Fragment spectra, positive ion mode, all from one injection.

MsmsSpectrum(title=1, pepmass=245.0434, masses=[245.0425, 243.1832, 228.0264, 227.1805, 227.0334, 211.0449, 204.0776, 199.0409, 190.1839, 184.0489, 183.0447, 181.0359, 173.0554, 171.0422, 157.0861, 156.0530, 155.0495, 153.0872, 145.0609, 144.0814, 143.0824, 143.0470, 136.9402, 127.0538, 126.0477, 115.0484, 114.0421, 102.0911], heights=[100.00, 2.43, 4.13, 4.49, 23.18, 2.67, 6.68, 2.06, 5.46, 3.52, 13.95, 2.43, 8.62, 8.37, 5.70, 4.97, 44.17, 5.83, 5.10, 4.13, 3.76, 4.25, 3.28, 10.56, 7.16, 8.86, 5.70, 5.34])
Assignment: Best ion formula, uncertain: C13H9O5+. Elutes at 165 s.

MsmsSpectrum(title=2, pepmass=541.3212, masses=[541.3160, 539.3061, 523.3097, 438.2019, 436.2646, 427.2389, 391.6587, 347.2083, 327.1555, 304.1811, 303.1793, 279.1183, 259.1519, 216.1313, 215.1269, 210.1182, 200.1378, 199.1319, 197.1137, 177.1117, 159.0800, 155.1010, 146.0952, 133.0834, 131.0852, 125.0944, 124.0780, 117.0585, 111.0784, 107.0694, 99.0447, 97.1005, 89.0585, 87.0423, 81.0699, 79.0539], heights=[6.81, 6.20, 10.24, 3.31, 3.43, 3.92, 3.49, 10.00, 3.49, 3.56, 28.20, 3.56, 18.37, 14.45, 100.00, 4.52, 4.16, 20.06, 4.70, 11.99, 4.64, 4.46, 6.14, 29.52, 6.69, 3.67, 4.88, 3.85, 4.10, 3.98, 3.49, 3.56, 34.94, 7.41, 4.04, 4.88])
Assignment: Best ion formula, uncertain: C25H49O12+. Confidence 0.71. Elutes at 166 s.
Peak assignments: 79.0539 C6H7+ | 81.0699 C6H9+ | 89.0585 C4H9O2+ | 131.0852 C10H11+ | 159.0800 C11H11O+ | 177.1117 C8H17O4+ | 199.1319 C11H19O3+ | 215.1269 C11H19O4+ | 259.1519 C13H23O5+ | 541.3160 precursor
Ranked candidates for C25H48O12 [M+H]+: O=C(O)CCCCCCCC(=O)OCCOCCOCCOCCOCCOCCOCCOCCO (in silico) (0.17) | none of these (0.83)

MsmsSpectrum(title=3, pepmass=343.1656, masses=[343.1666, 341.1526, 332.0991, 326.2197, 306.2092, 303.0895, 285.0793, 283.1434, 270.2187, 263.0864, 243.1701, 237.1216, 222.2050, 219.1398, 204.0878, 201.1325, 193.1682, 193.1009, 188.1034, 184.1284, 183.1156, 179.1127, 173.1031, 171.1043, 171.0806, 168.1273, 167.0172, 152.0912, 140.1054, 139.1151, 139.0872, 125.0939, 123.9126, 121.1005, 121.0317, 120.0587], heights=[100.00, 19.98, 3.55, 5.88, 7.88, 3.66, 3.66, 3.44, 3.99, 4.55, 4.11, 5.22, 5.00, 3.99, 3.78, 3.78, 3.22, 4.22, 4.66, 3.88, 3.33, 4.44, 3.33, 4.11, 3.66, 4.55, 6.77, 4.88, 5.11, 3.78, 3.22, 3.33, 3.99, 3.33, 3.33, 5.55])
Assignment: Precursor loses C2H4O2 to 283.1434. Fragments with one fitting formula: 121.1005 C9H13+. No formula scored well. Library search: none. Elutes at 157 s.

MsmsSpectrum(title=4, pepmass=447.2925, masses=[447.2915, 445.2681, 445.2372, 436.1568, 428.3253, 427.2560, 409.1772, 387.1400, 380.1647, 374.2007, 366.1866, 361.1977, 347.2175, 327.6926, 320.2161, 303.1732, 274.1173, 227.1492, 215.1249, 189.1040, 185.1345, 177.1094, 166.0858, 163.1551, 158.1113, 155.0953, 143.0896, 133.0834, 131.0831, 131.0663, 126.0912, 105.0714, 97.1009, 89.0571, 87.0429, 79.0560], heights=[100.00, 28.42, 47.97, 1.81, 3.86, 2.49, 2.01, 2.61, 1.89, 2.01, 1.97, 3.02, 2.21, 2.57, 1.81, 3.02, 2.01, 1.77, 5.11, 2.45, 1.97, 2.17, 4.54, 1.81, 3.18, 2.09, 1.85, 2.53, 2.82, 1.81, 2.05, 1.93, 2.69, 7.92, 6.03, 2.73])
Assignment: Best ion formula, uncertain: C21H44NaO8+. Another ion of the same compound would help confirm this. Elutes at 169 s.

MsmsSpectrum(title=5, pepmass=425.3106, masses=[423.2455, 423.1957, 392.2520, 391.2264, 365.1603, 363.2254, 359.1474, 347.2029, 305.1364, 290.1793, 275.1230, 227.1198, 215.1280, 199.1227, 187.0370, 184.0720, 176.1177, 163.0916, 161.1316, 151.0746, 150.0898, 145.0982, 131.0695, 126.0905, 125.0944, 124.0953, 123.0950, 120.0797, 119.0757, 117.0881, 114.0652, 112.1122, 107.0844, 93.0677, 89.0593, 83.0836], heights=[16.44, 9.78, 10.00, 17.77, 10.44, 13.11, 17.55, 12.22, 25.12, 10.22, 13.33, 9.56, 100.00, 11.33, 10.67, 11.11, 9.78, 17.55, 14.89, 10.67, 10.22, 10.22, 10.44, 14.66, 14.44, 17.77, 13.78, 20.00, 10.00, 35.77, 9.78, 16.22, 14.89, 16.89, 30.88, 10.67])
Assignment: Fragments with one fitting formula: 161.1316 C12H17+, 151.0746 C9H11O2+, 131.0695 C6H11O3+, 126.0905 C7H12NO+, 120.0797 C8H10N+, 114.0652 C4H8N3O+, 107.0844 C8H11+, 89.0593 C4H9O2+. No formula scored well. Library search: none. Elutes at 164 s.

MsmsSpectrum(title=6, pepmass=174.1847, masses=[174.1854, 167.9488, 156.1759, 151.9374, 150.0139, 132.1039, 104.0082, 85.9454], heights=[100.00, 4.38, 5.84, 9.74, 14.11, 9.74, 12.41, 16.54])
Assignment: Best ion formula, uncertain: C10H24NO+. Elutes at 155 s.

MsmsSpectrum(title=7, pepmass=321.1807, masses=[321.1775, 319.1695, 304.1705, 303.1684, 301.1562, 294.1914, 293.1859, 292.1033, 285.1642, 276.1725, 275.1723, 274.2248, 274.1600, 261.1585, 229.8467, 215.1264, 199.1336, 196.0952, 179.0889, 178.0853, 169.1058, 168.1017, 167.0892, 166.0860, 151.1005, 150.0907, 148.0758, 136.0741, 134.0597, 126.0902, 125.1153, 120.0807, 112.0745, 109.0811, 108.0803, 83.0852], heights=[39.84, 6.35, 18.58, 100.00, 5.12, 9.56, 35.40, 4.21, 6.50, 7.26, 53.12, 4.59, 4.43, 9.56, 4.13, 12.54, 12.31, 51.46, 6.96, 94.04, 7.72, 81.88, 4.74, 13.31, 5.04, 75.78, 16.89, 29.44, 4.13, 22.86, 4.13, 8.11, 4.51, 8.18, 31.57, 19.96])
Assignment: Ion C17H25N2O4+, likely [M+H]+ of C17H24N2O4; structure open. Confidence 0.89. Elutes at 157 s.
Peak assignments: 83.0852 C6H11+ | 108.0803 C7H10N+ | 112.0745 C6H10NO+ | 120.0807 C8H10N+ | 126.0902 C7H12NO+ | 134.0597 C8H8NO+ | 136.0741 C8H10NO+ | 150.0907 C9H12NO+ | 178.0853 C10H12NO2+ | 196.0952 C10H14NO3+ | 199.1336 C14H17N+• | 215.1264 C11H19O4+ | 261.1585 C15H21N2O2+ | 275.1723 C16H23N2O2+ | 303.1684 C17H23N2O3+ | 321.1775 precursor

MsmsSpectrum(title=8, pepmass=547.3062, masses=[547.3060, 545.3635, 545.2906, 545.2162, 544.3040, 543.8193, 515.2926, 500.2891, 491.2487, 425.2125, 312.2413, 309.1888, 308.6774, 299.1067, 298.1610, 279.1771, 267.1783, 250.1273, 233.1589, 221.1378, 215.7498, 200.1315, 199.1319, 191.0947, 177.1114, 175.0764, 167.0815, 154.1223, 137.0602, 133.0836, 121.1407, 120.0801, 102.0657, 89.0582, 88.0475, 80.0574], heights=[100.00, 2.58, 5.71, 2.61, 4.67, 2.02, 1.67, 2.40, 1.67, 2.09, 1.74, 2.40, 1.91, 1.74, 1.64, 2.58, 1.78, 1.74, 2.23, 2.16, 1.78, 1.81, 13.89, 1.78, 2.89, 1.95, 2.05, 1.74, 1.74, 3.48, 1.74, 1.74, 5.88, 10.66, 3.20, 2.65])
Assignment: Fragments with one fitting formula: 120.0801 C8H10N+, 102.0657 C3H8N3O+. No formula scored well. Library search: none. Elutes at 171 s.

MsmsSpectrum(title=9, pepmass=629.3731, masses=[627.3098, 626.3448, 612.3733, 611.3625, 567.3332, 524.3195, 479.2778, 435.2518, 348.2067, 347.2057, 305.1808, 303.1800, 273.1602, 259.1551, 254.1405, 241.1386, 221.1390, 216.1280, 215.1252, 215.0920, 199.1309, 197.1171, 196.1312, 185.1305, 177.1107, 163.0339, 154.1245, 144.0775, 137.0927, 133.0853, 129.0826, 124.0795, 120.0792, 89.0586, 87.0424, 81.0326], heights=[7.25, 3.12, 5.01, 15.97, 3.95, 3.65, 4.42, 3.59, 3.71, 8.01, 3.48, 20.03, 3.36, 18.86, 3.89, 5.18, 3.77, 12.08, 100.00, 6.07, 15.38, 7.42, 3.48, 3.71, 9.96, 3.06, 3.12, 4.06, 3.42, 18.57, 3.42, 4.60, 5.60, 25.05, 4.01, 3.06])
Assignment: Ion C29H57O14+, likely [M+H]+ of C29H56O14; structure open. A better scan would help confirm this. Confidence 0.72. Elutes at 168 s.
Peak assignments: 87.0424 C4H7O2+ | 89.0586 C4H9O2+ | 133.0853 C6H13O3+ | 177.1107 C8H17O4+ | 199.1309 C11H19O3+ | 215.1252 C11H19O4+

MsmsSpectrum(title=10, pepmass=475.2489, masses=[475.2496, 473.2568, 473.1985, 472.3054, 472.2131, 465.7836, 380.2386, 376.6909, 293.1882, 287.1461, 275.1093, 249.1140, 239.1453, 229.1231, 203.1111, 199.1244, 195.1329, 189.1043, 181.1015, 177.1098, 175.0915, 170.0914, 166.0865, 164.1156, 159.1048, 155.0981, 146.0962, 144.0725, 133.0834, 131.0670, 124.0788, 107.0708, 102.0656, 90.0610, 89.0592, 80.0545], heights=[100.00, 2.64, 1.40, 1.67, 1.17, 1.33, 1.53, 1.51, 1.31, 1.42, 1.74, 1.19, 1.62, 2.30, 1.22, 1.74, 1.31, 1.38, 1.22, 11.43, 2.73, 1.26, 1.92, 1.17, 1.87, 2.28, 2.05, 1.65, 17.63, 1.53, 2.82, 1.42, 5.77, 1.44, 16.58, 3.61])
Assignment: Fragments with one fitting formula: 102.0656 C3H8N3O+, 89.0592 C4H9O2+. No formula scored well. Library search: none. Elutes at 160 s.

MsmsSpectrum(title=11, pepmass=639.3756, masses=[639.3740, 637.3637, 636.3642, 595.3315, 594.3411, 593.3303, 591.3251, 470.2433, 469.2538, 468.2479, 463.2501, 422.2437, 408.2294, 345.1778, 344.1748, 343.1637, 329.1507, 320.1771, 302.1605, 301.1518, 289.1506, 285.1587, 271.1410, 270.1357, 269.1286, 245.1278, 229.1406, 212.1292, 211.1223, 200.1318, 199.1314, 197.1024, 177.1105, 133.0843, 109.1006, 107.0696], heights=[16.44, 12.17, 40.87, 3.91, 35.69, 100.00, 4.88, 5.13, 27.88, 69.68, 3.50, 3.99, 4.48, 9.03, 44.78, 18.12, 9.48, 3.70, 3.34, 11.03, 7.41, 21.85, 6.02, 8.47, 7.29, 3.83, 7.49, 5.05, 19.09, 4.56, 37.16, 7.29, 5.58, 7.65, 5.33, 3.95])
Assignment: Ion C35H51N4O7+, likely [M+H]+ of C35H50N4O7; structure open. Class: Tetrapyrroles and derivatives. A better scan would help confirm this. Confidence 0.82. Elutes at 172 s.
Peak assignments: 109.1006 C8H13+ | 197.1024 C8H13N4O2+ | 199.1314 C11H19O3+ | 211.1223 C14H15N2+ | 271.1410 C16H19N2O2+ | 285.1587 C17H21N2O2+ | 301.1518 C17H21N2O3+ | 329.1507 C23H21O2+ | 343.1637 C19H23N2O4+ | 344.1748 C24H24O2+• | 468.2479 C28H36O6+• | 639.3740 precursor

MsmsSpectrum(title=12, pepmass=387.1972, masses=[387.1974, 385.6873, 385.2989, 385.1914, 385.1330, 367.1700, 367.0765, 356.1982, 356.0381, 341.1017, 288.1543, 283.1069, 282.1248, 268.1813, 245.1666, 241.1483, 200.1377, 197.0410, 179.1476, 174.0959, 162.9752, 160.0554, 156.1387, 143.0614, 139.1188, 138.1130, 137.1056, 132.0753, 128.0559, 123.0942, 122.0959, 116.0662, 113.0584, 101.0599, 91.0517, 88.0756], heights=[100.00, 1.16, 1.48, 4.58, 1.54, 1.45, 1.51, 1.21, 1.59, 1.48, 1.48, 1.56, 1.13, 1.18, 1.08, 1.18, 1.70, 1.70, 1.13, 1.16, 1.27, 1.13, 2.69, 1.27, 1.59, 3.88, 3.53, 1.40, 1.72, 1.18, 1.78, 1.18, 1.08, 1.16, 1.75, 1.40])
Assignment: Best ion formula, uncertain: C17H32NaO8+. Another ion of the same compound would help confirm this. Elutes at 161 s.

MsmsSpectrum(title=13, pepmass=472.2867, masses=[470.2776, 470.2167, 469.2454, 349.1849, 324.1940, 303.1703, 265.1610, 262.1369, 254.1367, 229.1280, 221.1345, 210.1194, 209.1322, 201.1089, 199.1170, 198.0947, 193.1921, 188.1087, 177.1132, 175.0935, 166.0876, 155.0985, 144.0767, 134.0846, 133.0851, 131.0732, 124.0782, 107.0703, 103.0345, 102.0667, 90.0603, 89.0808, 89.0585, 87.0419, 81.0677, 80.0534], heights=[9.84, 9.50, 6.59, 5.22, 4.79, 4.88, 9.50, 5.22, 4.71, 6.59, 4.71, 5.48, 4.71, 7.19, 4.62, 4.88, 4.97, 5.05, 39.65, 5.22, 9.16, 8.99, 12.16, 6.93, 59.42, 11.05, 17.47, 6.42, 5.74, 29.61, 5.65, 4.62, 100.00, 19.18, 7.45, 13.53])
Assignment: Fragments with one fitting formula: 133.0851 C6H13O3+, 89.0585 C4H9O2+. No formula scored well. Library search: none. Elutes at 153 s.

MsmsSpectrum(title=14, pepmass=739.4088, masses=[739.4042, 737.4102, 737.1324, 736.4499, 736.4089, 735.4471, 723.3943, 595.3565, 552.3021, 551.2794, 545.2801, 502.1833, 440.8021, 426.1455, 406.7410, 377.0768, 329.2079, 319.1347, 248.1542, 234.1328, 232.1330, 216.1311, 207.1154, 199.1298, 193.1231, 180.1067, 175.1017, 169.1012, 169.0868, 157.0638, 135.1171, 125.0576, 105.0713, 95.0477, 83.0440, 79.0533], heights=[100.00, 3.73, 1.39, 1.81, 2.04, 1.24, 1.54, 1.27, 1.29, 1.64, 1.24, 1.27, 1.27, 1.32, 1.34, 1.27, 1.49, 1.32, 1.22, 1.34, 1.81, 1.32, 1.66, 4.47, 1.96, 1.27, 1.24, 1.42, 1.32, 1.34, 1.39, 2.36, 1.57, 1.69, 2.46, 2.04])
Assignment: Best ion formula, uncertain: C33H64NaO16+. Another ion of the same compound would help confirm this. Elutes at 170 s.

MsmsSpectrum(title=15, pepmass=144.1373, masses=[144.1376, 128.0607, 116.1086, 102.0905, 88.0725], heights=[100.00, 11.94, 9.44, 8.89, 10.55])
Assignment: Best ion formula, uncertain: C8H18NO+. A better scan would help confirm this. Elutes at 170 s.

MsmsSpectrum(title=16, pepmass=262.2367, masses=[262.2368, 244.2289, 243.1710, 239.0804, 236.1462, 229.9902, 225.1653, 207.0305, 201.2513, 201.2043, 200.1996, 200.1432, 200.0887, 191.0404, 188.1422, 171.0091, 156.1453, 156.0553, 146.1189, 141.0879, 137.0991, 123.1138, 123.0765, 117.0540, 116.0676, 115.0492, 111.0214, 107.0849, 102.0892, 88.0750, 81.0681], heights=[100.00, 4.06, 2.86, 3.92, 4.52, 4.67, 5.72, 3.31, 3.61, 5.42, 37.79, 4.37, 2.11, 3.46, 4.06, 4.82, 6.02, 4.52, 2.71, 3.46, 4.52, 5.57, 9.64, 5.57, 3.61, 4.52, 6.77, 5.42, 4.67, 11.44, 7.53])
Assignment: Best ion formula, uncertain: C14H32NO3+. Elutes at 157 s.

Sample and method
Organism or sample type: Homo sapiens
Instrument: maXis
Sample: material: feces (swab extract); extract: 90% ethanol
Study: AMG 500 09202016
